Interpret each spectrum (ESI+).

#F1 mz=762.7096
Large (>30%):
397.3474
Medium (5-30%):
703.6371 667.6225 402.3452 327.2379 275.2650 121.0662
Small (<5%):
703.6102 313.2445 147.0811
Neutral losses: C3H9N to 703.6371. Small ions: 121.0662 C8H9O+. RT = 10.2 min

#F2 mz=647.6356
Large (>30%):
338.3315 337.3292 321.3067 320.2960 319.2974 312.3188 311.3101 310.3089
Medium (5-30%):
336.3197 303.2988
No confident match or formula. RT = 9.4 min

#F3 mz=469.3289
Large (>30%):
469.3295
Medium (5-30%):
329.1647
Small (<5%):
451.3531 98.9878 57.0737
Ion formula probably C28H46NaO4+. A better scan would help confirm this. RT = 10.1 min

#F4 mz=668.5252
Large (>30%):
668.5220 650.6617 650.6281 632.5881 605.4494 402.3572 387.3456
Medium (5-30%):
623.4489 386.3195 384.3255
No annotation. RT = 10.7 min

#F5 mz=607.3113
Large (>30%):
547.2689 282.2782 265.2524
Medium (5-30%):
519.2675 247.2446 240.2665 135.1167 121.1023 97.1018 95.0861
Small ions: 135.1167 C10H15+, 121.1023 C9H13+, 97.1018 C7H13+, 95.0861 C7H11+. RT = 8.8 min

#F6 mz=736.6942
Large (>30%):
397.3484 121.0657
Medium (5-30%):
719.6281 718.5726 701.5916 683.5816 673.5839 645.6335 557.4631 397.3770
Ion formula probably C50H90NO2+. RT = 10.2 min

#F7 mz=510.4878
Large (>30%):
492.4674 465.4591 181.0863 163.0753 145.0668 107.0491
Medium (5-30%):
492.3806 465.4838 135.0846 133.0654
Ion formula probably C32H64NO3+. RT = 10.3 min

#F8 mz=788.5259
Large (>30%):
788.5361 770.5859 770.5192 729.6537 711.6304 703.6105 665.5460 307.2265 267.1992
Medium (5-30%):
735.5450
Neutral losses: H2O to 770.5192. RT = 9.7 min

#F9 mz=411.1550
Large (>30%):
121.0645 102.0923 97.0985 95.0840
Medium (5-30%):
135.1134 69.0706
Small ions: 102.0923 C5H12NO+, 69.0706 C5H9+. RT = 10.3 min

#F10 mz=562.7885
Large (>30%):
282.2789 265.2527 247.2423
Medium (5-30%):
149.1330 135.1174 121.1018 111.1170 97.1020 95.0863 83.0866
Small ions: 149.1330 C11H17+, 135.1174 C10H15+, 121.1018 C9H13+, 111.1170 C8H15+, 97.1020 C7H13+, 95.0863 C7H11+, 83.0866 C6H11+. RT = 8.8 min

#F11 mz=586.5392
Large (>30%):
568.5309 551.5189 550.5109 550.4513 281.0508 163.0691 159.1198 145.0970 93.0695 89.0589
Ion formula probably C35H72NO5+. RT = 10.3 min

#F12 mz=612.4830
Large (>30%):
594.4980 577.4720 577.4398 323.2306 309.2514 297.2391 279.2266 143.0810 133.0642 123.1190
Ion formula probably C35H66NO7+. RT = 9.5 min

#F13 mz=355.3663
Large (>30%):
338.3405 [C22H44NO+ (NH3 lost)]
Medium (5-30%):
321.3165 303.3052 296.3303 [C20H42N+ (C2H5NO lost)] 121.0987 97.1032 95.0854 [C7H11+] 83.0863 [C6H11+] 81.0710 [C6H9+] 69.0722
Ion formula probably C22H47N2O+. Estimated probability 0.81. RT = 9.8 min

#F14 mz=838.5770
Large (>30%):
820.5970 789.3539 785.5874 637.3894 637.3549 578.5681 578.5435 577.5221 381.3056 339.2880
Not annotated. RT = 9.3 min

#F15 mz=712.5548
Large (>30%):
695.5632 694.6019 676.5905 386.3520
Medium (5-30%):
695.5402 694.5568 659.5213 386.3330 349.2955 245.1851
Not annotated. RT = 9.9 min

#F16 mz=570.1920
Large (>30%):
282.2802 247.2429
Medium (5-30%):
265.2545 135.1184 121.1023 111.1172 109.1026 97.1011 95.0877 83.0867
Small ions: 121.1023 C9H13+, 111.1172 C8H15+, 109.1026 C8H13+, 97.1011 C7H13+, 83.0867 C6H11+. Formula candidates: C22H37NO14P+ (score 0.09, explains 84%). RT = 8.8 min

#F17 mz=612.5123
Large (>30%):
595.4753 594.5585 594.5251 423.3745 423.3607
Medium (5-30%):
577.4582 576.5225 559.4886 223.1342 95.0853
Ion formula probably C36H68NO6+. The selected precursor is its M+2 isotope peak. RT = 9.9 min

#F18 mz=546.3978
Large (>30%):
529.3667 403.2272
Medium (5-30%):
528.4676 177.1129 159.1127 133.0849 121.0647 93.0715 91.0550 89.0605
Small ions: 91.0550 C7H7+, 89.0605 C4H9O2+. RT = 10.3 min

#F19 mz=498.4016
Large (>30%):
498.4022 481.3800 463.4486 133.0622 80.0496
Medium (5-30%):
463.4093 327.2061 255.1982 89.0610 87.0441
Ion formula probably C25H56NO8+. The call may need more than this one scan. RT = 9.9 min

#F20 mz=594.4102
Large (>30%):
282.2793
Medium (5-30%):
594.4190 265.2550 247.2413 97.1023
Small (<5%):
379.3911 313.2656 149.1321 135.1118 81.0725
Small ions: 97.1023 C7H13+. Formula candidates: C32H56N3O7+ (score 0.13, explains 75%). RT = 8.8 min

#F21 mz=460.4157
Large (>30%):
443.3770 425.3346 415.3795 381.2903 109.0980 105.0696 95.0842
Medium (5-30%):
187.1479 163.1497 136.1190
Ion formula probably C30H54NO2+. RT = 9.6 min

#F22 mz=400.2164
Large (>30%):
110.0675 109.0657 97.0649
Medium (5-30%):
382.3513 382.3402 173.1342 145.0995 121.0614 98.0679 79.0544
Small ions: 109.0657 C7H9O+, 79.0544 C6H7+. RT = 10.6 min

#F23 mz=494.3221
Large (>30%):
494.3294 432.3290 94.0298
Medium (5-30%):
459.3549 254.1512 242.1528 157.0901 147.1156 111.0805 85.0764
Small ions: 94.0298 C5H4NO+, 85.0764 C4H9N2+. RT = 8.9 min

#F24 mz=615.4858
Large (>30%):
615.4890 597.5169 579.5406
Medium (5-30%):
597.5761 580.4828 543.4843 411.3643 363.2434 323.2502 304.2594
Unassigned. RT = 9.8 min

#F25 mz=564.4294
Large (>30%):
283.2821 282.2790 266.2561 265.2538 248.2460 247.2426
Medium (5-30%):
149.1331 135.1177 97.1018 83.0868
Small ions: 149.1331 C11H17+, 135.1177 C10H15+, 97.1018 C7H13+, 83.0868 C6H11+. RT = 8.9 min

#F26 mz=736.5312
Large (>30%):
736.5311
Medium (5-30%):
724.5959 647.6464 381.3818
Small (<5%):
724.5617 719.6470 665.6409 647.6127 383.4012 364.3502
Ion formula C40H75NNaO9+; adduct and structure open. This ion alone may not settle the call. RT = 10.5 min

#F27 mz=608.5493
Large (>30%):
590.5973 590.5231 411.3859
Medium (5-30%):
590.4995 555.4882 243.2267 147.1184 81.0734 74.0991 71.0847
Small ions: 71.0847 C5H11+. RT = 10.2 min

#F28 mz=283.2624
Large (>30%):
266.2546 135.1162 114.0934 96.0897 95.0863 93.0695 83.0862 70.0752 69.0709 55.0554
Ion formula C18H35O2+; adduct and structure open. Possibly formed in the source. RT = 9.2 min

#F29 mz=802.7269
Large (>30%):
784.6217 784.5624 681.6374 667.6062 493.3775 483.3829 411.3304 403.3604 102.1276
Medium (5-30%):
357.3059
Small ions: 102.1276 C6H16N+. RT = 9.3 min

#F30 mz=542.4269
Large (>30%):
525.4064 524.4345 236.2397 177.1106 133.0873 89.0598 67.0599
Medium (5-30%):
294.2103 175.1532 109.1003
Small ions: 89.0598 C4H9O2+. RT = 10.3 min

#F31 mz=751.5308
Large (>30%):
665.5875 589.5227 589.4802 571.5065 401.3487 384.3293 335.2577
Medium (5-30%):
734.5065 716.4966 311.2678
Neutral losses: NH3 to 734.5065, H2O + NH3 to 716.4966, C6H10O5 to 589.4802. RT = 10.3 min

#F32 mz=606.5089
Large (>30%):
588.4756 571.5221 395.3558 393.3251 280.2628 [C18H34NO+] 239.1851 199.1364 83.0865 [C6H11+]
Medium (5-30%):
588.5637 155.1064 [C9H15O2+]
Ion formula probably C37H68NO5+. This ion alone may not settle the call. Estimated probability 0.67. RT = 10.0 min

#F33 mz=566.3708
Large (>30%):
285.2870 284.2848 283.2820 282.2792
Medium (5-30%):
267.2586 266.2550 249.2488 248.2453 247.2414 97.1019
Small ions: 97.1019 C7H13+. RT = 8.8 min

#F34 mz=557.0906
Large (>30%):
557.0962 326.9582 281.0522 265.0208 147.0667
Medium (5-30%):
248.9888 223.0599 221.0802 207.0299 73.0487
Reads as siloxane background ion. Estimated probability 0.95. RT = 10.5 min

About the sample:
Acquired on: TripleTOF 5600
Run details: method: positive mode, TripleTOF 5600; run type: pooled QC
Title: Nitrogen deposition soil samples
Keywords: untargeted soil metabolomics
